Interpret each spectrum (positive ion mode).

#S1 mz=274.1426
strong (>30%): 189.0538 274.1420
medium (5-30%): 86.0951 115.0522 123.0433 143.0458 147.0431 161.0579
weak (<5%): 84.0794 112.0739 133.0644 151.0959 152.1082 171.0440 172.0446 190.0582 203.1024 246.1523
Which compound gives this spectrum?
Fragment formulas: 189.0538 C11H9O3+, 161.0579 C10H9O2+, 123.0433 C7H7O2+. [M+H]+ of C16H19NO3; best candidate, uncertain: O=C(C=CC=Cc1ccc(O)c(O)c1)N1CCCCC1. Retention time: 2.9 min.
Chance of each structure for C16H19NO3 [M+H]+: O=C(C=CC=Cc1ccc(O)c(O)c1)N1CCCCC1 (0.63) | O=C(C=CC=Cc1cccc(O)c1O)N1CCCCC1 (in silico) (0.03) | none of these (0.34)

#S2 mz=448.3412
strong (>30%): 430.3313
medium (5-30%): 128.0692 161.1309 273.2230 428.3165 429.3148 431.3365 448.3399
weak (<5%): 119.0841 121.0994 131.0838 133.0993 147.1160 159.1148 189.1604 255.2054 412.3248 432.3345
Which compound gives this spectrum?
Best ion formula, uncertain: C27H46NO4+. A better scan would help confirm this. Retention time: 2.9 min.

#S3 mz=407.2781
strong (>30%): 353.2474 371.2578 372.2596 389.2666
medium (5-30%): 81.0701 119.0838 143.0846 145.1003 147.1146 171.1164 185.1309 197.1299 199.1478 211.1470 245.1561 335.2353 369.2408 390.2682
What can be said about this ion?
Neutral losses: H2O to 389.2666. Fragment formulas: 389.2666 C24H37O4+, 211.1470 C16H19+. Composition C24H39O5+; not identified further. Retention time: 3.0 min.

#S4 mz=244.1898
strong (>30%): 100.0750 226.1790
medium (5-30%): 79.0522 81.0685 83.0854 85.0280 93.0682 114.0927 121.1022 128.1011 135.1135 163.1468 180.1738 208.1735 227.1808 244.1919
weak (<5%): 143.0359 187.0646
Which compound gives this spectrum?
Neutral losses: H2O to 226.1790, CH2O2 + H2O to 180.1738. Fragment formulas: 226.1790 C13H24NO2+, 100.0750 C5H10NO+. Likely formula C13H25NO3 ([M+H]+, ion C13H26NO3+). Retention time: 3.0 min.

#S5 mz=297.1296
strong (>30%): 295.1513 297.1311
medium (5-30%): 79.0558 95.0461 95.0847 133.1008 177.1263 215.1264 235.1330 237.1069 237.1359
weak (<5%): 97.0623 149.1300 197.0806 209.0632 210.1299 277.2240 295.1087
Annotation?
Neutral losses: C2H4O2 to 237.1069. Low-mass fragments fit 133.1008 C10H13+, 95.0847 C7H11+. No confident formula. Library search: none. Retention time: 3.0 min.

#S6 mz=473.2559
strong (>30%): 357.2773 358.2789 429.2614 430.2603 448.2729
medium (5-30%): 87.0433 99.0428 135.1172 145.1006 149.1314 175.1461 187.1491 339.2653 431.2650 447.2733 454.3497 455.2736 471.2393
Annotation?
Fragments: 429.2614 C23H41O5S+, 357.2773 C21H41O2S+, 149.1314 C11H17+, 145.1006 C11H13+, 99.0428 C5H7O2+, 87.0433 C4H7O2+. Best ion formula, uncertain: C24H41O7S+. Class: Steroids and steroid derivatives. Retention time: 3.0 min.

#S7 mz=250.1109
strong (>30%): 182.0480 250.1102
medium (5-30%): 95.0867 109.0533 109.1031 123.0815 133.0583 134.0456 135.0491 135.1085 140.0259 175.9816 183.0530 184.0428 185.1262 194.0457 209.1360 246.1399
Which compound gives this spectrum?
Neutral losses: C5H8 to 182.0480. Best ion formula, uncertain: C11H16N5S+. A better scan would help confirm this. Retention time: 3.1 min.
Chance of each structure for C11H15N5S [M+H]+: N-(3-methylbut-2-enyl)-2-methylsulfanyl-7H-purin-6-amine, CSc1nc(NCC=C(C)C)c2[nH]cnc2n1 (0.26) | none of these (0.74)

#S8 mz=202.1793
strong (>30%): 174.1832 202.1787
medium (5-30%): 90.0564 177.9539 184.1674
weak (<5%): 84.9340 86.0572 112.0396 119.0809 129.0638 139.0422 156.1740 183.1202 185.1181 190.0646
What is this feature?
Neutral losses: H2O to 184.1674, CO to 174.1832. Assigned ions: 184.1674 C11H22NO+, 174.1832 C10H24NO+, 156.1740 C10H22N+. Likely formula C11H23NO2 ([M+H]+, ion C11H24NO2+). Retention time: 3.1 min.

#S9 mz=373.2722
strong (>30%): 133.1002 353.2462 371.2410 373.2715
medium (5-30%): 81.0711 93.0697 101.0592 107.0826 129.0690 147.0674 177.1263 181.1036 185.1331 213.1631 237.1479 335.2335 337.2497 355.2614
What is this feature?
Neutral losses: H2O to 355.2614, 2 H2O to 337.2497. Main product ions: 355.2614 C24H35O2+, 133.1002 C10H13+. Composition C24H37O3+; not identified further. Retention time: 3.1 min.

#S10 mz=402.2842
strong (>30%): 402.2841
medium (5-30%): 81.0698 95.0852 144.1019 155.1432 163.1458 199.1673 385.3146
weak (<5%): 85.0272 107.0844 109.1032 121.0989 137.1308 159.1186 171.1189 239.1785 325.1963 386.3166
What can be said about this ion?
Fragments: 199.1673 C12H23O2+, 95.0852 C7H11+, 81.0698 C6H9+. Best ion formula, uncertain: C21H40NO6+. Retention time: 3.1 min.

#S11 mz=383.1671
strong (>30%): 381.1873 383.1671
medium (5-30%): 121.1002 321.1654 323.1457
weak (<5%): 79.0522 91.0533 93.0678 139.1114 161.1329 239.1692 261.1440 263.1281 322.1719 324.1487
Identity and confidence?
Neutral losses: C2H4O2 to 323.1457. Fragment formulas: 321.1654 C16H26NaO5+, 121.1002 C9H13+. Likely formula C17H28O8 ([M+Na]+, ion C17H28NaO8+). Retention time: 3.2 min.

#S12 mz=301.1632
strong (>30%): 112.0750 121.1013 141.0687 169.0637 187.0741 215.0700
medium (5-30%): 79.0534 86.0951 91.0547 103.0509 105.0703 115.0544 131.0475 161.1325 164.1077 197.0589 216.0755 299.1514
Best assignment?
Low-mass fragments fit 86.0951 C5H12N+, 79.0534 C6H7+. Commonly read as 86.0951 (leucine or isoleucine immonium), though other structures fit. No confident formula. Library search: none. Retention time: 3.2 min.

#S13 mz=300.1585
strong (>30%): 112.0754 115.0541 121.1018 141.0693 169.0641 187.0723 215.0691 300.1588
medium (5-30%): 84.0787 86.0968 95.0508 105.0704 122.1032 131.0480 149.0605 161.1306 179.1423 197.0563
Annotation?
Assigned ions: 215.0691 C13H11O3+, 169.0641 C12H9O+, 141.0693 C11H9+, 112.0754 C6H10NO+. [M+H]+ of C18H21NO3; best candidate, uncertain: O=C(C=CC=CC=Cc1ccc(O)c(O)c1)N1CCCCC1. Retention time: 3.2 min.
Chance of each structure for C18H21NO3 [M+H]+: O=C(C=CC=CC=Cc1ccc(O)c(O)c1)N1CCCCC1 (0.61) | none of these (0.39)

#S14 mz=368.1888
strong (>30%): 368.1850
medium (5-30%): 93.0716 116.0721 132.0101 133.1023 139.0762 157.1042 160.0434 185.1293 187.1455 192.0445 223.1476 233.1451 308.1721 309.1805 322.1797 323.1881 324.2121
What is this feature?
Best ion formula, uncertain: C19H30NO4S+. A better scan would help confirm this. Retention time: 3.2 min.

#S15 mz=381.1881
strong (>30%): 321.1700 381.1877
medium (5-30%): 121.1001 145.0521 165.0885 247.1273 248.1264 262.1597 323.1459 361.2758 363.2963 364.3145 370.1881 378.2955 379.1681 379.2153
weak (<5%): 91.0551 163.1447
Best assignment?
Composition C18H30NaO7+; not identified further. A better scan would help confirm this. Retention time: 3.2 min.

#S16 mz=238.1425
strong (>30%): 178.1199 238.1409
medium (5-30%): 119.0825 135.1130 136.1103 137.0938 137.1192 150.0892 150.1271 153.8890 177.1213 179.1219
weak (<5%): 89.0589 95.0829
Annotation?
Neutral losses: C2H4O2 to 178.1199. Composition C13H20NO3+; not identified further. A better scan would help confirm this. Some main peaks are unassigned, so the spectrum may be mixed. Retention time: 3.3 min.

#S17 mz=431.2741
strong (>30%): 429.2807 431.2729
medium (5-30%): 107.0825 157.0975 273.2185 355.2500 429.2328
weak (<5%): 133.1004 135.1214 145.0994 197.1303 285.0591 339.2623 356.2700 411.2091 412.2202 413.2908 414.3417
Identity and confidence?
Low-mass fragments fit 145.0994 C11H13+, 133.1004 C10H13+. No confident formula. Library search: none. Retention time: 3.3 min.

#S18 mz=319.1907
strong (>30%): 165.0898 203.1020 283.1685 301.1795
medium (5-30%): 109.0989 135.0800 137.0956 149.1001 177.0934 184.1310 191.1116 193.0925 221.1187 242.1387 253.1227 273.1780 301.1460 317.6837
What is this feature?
Neutral losses: H2O to 301.1795, 2 H2O to 283.1685. Assigned ions: 283.1685 C19H23O2+, 165.0898 C10H13O2+. Best ion formula, uncertain: C19H27O4+. Retention time: 3.3 min.

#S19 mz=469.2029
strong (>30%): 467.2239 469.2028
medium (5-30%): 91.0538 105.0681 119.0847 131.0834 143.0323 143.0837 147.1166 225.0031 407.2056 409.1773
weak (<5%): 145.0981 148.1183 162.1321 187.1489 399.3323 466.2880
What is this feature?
Best ion formula, uncertain: C21H34NaO10+. Another ion of the same compound would help confirm this. Retention time: 3.3 min.

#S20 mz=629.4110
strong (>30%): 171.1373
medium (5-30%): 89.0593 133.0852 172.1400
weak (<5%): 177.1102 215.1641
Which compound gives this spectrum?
Fragments: 171.1373 C10H19O2+, 133.0852 C6H13O3+, 89.0593 C4H9O2+. [M+H]+ of C30H60O13; best candidate, uncertain: CCCCCCCC(=O)OCCOCCOCCOCCOCCOCCOCCOCCOCCOCCOCCO. Retention time: 3.4 min.
Chance of each structure for C30H60O13 [M+H]+: CCCCCCCC(=O)OCCOCCOCCOCCOCCOCCOCCOCCOCCOCCOCCO (0.68) | CCCCC(CC)C(=O)OCCOCCOCCOCCOCCOCCOCCOCCOCCOCCOCCO (0.07) | none of these (0.25)

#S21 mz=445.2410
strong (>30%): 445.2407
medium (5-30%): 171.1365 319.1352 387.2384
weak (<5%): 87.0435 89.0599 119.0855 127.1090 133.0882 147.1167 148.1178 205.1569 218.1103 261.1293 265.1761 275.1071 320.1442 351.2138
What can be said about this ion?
Low-mass fragments fit 119.0855 C9H11+, 89.0599 C4H9O2+, 87.0435 C4H7O2+. Commonly read as 89.0599 (polyethylene glycol unit), though other structures fit. No confident formula. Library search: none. Retention time: 3.4 min.

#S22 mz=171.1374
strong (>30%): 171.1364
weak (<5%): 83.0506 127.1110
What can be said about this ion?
Best ion formula, uncertain: C10H19O2+. May be an in-source fragment. Retention time: 3.4 min.

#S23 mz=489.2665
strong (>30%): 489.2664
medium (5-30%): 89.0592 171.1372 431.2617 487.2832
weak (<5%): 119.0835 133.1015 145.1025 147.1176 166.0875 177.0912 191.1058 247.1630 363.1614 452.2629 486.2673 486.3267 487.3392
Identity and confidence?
Best ion formula, uncertain: C22H42NaO10+. A better scan would help confirm this. Retention time: 3.4 min.

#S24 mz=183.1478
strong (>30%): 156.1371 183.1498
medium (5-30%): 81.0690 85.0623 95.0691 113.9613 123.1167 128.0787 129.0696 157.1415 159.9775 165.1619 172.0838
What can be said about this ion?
Neutral losses: HCN to 156.1371. Low-mass fragments fit 123.1167 C9H15+, 81.0690 C6H9+. Formula candidates: C10H19N2O+ (37% of fragment height). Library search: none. Retention time: 3.4 min.

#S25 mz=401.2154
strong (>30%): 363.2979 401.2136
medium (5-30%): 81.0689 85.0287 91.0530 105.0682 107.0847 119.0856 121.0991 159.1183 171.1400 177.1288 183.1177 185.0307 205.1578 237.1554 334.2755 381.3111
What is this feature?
Best ion formula, uncertain: C18H34NaO8+. A better scan would help confirm this. Retention time: 3.4 min.

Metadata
Species: Homo sapiens
Mass spectrometer: maXis
This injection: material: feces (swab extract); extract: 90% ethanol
Study: AMG 500 09202016
Tags: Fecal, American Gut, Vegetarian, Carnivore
